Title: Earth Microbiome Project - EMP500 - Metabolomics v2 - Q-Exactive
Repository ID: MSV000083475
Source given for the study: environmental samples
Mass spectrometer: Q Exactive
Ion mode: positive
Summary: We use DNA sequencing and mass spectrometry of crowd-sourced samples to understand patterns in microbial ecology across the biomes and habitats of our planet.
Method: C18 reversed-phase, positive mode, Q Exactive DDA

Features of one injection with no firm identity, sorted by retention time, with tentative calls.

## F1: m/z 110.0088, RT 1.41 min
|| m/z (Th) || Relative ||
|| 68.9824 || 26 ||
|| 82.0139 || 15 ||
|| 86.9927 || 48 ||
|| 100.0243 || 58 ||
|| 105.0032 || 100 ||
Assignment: Reads as magnesium adduct ion (MgC3H4NO2+).

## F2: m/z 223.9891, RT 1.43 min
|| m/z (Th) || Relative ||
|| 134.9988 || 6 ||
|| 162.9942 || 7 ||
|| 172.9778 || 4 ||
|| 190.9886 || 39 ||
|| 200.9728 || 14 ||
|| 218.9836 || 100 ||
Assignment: Likely metal adduct ion.

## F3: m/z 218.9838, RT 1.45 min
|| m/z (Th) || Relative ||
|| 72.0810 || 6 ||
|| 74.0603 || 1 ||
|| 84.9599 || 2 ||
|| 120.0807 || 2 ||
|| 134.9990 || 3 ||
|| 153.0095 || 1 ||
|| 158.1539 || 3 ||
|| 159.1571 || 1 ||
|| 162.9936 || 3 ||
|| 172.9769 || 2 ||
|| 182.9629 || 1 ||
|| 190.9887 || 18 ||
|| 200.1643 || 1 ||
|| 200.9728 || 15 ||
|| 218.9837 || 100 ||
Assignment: Ion formula probably C7H4N2NaO3S+. This spectrum alone may not be enough to confirm it.
Fragment ions: 134.9990 = C4H4N2NaS+ (loss of C3O3); 162.9936 = C5H4N2NaOS+ (loss of C2O2); 190.9887 = C6H4N2NaO2S+ (loss of CO); 218.9837 = C7H4N2NaO3S+ (precursor)

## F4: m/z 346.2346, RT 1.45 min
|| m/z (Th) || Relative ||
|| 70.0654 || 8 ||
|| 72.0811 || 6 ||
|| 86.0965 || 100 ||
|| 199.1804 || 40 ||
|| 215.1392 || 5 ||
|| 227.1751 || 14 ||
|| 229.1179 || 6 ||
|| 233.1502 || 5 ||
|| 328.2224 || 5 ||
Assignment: [M+H]+ of C16H31N3O5; a weak lead is Leu-Leu-Thr, CC(C)CC(N)C(=O)NC(CC(C)C)C(=O)NC(C(=O)O)C(C)O or something close to it. Likely class: Polypeptides.
Fragment ions: 70.0654 = C4H8N+; 72.0811 = C4H10N+; 86.0965 = C5H12N+; 199.1804 = C11H23N2O+; 215.1392 = C10H19N2O3+; 227.1751 = C12H23N2O2+; 229.1179 = C10H17N2O4+; 233.1502 = C10H21N2O4+; 328.2224 = C16H30N3O4+ (loss of H2O)

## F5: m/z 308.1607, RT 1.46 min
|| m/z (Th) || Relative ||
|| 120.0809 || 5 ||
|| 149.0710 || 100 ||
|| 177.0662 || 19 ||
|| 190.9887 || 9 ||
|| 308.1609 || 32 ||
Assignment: Ion formula probably C15H22N3O4+. Likely class: Carboxylic acids and derivatives.
Fragment ions: 120.0809 = C8H10N+; 149.0710 = C8H9N2O+; 177.0662 = C9H9N2O2+; 308.1609 = C15H22N3O4+ (precursor)

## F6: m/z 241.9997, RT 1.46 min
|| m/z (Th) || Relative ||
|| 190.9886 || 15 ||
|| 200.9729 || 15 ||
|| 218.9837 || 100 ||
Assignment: Likely inorganic or metal-containing ion.

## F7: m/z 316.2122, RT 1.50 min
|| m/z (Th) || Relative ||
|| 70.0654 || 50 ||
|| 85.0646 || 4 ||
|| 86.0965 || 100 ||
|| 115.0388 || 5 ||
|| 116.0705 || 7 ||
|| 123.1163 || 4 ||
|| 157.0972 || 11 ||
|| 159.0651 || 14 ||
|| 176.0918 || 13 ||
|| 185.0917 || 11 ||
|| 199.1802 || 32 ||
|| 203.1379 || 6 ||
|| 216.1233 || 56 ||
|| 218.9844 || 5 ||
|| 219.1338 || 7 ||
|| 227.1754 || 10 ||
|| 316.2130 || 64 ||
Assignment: Tentatively COC(=O)CCC(=O)OCCN1C(C)(C)CC(O)CC1(C)C (C16H29NO5, [M+H]+).
Fragment ions: 70.0654 = C4H8N+; 85.0646 = C5H9O+; 86.0965 = C5H12N+; 115.0388 = C5H7O3+; 116.0705 = C5H10NO2+; 123.1163 = C9H15+; 159.0651 = C7H11O4+; 176.0918 = C7H14NO4+; 216.1233 = C10H18NO4+; 316.2130 = C16H30NO5+ (precursor)
Candidates for C16H29NO5 [M+H]+, with the chance of each: COC(=O)CCC(=O)OCCN1C(C)(C)CC(O)CC1(C)C 56%; C=C(CC(=O)OC)OOCCN1C(C)(C)CC(O)CC1(C)C 4%; something else 40%

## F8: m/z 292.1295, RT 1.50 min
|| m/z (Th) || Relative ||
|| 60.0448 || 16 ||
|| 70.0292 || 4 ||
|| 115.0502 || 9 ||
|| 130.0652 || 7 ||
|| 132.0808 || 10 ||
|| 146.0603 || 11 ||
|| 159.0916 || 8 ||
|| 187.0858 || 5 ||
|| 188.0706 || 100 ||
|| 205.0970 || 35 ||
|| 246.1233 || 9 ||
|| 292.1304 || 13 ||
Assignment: [M+H]+ of C14H17N3O4; probably NC(CO)C(=O)NC(Cc1c[nH]c2ccccc12)C(=O)O or a near isomer. Likely class: Carboxylic acids and derivatives.
Fragment ions: 60.0448 = C2H6NO+; 70.0292 = C3H4NO+; 115.0502 = C4H7N2O2+; 130.0652 = C9H8N+; 132.0808 = C9H10N+; 146.0603 = C9H8NO+; 159.0916 = C10H11N2+; 187.0858 = C11H11N2O+; 188.0706 = C11H10NO2+; 205.0970 = C11H13N2O2+ (loss of C3H5NO2); 246.1233 = C13H16N3O2+ (loss of CH2O2); 292.1304 = C14H18N3O4+ (precursor)
Candidates for C14H17N3O4 [M+H]+, with the chance of each: NC(CO)C(=O)NC(Cc1c[nH]c2ccccc12)C(=O)O 74%; something else 26%

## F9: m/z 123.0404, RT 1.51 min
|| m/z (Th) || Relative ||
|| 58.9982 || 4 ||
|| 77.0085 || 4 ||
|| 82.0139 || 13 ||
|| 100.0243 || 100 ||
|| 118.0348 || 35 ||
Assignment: Reads as magnesium adduct ion (MgC4H7N2O+).

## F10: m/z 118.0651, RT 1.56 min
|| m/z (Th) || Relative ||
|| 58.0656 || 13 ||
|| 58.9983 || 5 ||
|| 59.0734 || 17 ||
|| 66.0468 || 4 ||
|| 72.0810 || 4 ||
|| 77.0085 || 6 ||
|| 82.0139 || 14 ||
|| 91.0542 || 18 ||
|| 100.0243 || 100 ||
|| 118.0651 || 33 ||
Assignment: Composition C8H8N+; not identified further.

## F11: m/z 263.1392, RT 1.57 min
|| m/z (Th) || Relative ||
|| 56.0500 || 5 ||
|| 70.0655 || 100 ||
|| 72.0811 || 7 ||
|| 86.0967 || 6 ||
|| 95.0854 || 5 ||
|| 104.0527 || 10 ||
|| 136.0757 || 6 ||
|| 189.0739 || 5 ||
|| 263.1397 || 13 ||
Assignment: Composition C14H19N2O3+; not identified further. This scan alone may not settle the call.
Fragment ions: 56.0500 = C3H6N+; 70.0655 = C4H8N+; 72.0811 = C4H10N+; 86.0967 = C5H12N+; 95.0854 = C7H11+; 136.0757 = C8H10NO+; 263.1397 = C14H19N2O3+ (precursor)

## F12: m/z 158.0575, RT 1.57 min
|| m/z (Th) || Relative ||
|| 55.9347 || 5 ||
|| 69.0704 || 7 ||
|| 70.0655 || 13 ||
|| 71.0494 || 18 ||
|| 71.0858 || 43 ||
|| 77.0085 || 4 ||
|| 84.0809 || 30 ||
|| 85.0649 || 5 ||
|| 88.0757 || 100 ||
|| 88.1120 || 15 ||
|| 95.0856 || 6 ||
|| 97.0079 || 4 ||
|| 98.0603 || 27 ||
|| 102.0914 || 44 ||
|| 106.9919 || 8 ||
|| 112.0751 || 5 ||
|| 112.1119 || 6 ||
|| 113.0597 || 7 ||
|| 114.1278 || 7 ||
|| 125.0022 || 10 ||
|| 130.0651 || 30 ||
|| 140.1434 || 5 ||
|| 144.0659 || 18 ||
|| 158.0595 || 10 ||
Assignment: Composition C8H9NNaO+; not identified further. Another ion of the same compound would help confirm this.

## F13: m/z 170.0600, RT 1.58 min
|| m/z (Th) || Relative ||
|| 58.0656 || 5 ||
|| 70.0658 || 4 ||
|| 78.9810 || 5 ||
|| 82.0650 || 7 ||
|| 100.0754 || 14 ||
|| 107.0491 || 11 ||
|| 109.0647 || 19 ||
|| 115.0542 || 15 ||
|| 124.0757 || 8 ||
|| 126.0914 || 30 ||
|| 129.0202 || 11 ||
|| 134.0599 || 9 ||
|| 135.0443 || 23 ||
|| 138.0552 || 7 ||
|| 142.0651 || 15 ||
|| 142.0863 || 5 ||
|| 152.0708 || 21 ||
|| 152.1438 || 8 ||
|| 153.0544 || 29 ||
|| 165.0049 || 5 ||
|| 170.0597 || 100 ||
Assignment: Ion formula probably C11H8NO+.

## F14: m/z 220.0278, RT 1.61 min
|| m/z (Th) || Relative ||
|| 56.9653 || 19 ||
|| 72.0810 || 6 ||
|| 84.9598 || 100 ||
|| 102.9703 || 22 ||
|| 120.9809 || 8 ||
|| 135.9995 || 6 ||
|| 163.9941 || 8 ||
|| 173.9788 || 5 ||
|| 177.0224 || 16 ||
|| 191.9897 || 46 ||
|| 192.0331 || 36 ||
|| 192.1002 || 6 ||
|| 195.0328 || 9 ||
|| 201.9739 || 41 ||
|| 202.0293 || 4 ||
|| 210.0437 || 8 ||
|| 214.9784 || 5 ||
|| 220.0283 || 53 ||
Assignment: Reads as calcium adduct ion (CaC9H10NO3+).

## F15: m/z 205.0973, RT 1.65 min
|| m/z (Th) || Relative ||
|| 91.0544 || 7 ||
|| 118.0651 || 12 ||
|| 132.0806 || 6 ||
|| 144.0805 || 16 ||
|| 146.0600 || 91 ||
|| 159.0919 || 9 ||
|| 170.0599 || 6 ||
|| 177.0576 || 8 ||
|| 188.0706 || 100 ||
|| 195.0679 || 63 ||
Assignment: [M+H]+ of C11H12N2O2, probably Tryptophan, NC(Cc1c[nH]c2ccccc12)C(=O)O. Likely class: Indoles and derivatives.
Fragment ions: 91.0544 = C7H7+; 118.0651 = C8H8N+ (piece *c1c[nH]c2ccccc12); 132.0806 = C9H10N+ (piece *Cc1c[nH]c2ccccc12); 144.0805 = C10H10N+ (loss of CH3NO2); 146.0600 = C9H8NO+ (loss of C2H5NO); 159.0919 = C10H11N2+ tryptophan immonium; 170.0599 = C11H8NO+ (loss of H2O + NH3); 188.0706 = C11H10NO2+ (loss of NH3)
Candidates for C11H12N2O2 [M+H]+, with the chance of each: Tryptophan, NC(Cc1c[nH]c2ccccc12)C(=O)O 81%; something else 19%

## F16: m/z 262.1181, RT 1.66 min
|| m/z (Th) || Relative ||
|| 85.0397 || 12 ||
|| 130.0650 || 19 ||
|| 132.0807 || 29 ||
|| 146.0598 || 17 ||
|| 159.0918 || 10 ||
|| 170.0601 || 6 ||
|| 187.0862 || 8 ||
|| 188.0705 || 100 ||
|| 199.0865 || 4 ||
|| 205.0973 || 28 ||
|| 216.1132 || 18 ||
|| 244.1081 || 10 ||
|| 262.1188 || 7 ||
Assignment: [M+H]+ of C13H15N3O3; a weak lead is Glycyl-tryptophan, NCC(=O)NC(Cc1c[nH]c2ccccc12)C(=O)O or something close to it. Likely class: Carboxylic acids and derivatives.
Fragment ions: 85.0397 = C3H5N2O+; 130.0650 = C9H8N+; 132.0807 = C9H10N+; 146.0598 = C9H8NO+; 159.0918 = C10H11N2+; 170.0601 = C11H8NO+ (loss of C2H8N2O2); 187.0862 = C11H11N2O+ (loss of C2H5NO2); 188.0705 = C11H10NO2+ (loss of C2H6N2O); 199.0865 = C12H11N2O+ (loss of CH5NO2); 205.0973 = C11H13N2O2+ (loss of C2H3NO); 216.1132 = C12H14N3O+ (loss of CH2O2); 244.1081 = C13H14N3O2+ (loss of H2O); 262.1188 = C13H16N3O3+ (precursor)
Candidates for C13H15N3O3 [M+H]+, with the chance of each: Glycyl-tryptophan, NCC(=O)NC(Cc1c[nH]c2ccccc12)C(=O)O 68%; something else 32%
